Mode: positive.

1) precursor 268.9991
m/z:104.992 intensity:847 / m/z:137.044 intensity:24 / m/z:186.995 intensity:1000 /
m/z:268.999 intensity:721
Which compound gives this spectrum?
Likely salt cluster ion: C6H9O6Na4+. Confidence 0.97. Elutes at 0.4 min.

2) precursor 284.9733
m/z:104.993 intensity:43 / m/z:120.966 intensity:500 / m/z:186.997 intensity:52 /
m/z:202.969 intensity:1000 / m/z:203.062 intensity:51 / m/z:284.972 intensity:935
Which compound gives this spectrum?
Reads as inorganic or metal-containing ion. Confidence 0.80. Elutes at 0.4 min.

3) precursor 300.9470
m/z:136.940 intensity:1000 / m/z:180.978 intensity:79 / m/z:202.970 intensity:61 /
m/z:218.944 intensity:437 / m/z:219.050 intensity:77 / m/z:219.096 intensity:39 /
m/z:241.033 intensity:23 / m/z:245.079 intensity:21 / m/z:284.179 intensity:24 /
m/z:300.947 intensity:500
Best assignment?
Reads as inorganic or metal-containing ion. Confidence 0.80. Elutes at 0.4 min.

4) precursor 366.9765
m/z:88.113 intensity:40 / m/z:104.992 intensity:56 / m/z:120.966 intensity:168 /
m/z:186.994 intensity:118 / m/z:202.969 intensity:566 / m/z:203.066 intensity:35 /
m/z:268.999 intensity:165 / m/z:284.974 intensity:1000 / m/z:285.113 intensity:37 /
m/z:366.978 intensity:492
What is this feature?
Reads as inorganic or metal-containing ion. Confidence 0.80. Elutes at 0.4 min.

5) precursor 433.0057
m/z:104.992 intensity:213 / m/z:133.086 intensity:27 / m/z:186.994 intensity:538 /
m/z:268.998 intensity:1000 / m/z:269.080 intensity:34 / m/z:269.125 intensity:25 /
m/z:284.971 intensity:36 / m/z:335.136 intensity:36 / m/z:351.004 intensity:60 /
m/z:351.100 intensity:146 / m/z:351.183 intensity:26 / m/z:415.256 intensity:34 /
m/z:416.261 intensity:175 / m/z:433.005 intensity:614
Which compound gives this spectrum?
Likely salt cluster ion: C10H15O10Na6+. Confidence 0.83. Elutes at 0.4 min.

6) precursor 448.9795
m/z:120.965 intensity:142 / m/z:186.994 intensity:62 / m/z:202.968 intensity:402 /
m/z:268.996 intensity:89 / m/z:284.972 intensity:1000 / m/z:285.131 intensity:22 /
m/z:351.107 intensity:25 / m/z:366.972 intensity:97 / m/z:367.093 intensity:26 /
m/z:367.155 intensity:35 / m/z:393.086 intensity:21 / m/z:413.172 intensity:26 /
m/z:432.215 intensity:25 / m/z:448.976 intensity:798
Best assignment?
Reads as inorganic or metal-containing ion. Confidence 0.80. Elutes at 0.4 min.

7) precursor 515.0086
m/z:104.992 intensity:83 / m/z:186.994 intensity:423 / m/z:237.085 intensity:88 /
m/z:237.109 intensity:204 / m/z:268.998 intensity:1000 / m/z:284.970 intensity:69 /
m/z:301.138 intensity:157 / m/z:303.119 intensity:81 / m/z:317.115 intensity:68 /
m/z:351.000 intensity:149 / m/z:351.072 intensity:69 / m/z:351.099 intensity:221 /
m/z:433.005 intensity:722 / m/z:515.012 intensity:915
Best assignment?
Likely salt cluster ion: C12H18O12Na7+. Confidence 0.92. Elutes at 0.4 min.

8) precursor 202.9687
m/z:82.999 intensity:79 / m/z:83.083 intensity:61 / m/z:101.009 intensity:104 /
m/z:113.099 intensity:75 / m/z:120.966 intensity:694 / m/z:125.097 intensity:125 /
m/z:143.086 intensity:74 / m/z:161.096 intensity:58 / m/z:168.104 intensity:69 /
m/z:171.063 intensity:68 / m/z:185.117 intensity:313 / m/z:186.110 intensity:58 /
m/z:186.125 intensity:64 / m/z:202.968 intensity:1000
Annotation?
Likely salt cluster ion: C4H6O4Na2K+. A better scan would help confirm this. Confidence 0.95. Elutes at 0.4 min.

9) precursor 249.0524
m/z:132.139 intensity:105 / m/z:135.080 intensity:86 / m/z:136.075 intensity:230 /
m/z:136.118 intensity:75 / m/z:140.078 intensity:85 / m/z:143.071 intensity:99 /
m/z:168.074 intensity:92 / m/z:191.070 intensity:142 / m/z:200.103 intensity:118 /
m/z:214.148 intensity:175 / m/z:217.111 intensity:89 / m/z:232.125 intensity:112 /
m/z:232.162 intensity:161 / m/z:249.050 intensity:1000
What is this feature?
Fragments with one fitting formula: 143.071 C7H11O3+. Formula: undetermined. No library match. Elutes at 0.4 min.

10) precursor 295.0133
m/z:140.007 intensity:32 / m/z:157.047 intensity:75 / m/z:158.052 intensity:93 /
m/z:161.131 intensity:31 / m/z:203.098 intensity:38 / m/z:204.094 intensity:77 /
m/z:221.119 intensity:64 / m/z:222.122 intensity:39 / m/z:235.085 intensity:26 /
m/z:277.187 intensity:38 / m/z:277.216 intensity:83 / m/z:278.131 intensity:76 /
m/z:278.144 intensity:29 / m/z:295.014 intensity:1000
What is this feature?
Formula: undetermined. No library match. Elutes at 0.4 min.

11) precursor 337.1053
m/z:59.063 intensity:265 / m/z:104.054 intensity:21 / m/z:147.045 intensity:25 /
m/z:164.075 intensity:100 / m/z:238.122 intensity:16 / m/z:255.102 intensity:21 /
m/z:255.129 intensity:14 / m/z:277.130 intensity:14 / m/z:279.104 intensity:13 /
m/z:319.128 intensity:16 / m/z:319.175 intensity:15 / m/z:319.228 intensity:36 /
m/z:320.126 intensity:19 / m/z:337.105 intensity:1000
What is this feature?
Ion formula probably C18H18NaO5+. Another ion of the same compound would help confirm this. Elutes at 0.4 min.

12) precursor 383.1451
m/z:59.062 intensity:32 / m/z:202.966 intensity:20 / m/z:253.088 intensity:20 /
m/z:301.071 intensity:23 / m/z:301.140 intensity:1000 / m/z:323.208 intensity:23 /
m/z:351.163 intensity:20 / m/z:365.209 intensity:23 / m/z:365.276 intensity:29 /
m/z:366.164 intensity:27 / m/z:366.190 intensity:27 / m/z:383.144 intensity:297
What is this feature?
Formula candidates: C17H23N2O8+ (score 0.14, explains 48%). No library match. Elutes at 0.5 min.

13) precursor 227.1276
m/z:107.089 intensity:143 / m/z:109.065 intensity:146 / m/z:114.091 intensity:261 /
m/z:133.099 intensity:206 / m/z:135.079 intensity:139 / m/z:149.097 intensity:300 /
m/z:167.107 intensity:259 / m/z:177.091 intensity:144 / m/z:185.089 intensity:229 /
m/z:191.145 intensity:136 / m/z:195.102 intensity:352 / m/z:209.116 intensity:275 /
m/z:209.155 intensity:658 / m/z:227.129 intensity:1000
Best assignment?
Ion formula probably C12H19O4+. Elutes at 0.5 min.

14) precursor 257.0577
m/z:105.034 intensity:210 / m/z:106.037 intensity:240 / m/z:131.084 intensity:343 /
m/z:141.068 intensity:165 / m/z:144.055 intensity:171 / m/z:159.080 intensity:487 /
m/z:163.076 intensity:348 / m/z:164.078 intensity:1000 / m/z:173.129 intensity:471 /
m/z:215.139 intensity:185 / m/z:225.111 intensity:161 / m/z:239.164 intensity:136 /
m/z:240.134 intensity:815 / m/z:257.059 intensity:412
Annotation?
Losses from the precursor: H3PO4 to 159.080. Formula: undetermined. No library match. Elutes at 0.5 min.

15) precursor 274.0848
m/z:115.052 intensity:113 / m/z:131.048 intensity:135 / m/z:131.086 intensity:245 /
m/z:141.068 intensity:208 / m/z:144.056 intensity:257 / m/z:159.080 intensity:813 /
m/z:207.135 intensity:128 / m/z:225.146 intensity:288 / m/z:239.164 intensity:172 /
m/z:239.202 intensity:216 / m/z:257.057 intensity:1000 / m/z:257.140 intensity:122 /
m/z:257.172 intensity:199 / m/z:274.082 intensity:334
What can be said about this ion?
Formula candidates: C11H17NO5P+ (score 0.51, explains 45%). If C11H17NO5P+: fragment formulas: 257.057 C11H14O5P+, 131.086 C10H11+. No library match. Elutes at 0.5 min.

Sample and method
Run type: pooled QC
Method: QTOF positive mode
Study: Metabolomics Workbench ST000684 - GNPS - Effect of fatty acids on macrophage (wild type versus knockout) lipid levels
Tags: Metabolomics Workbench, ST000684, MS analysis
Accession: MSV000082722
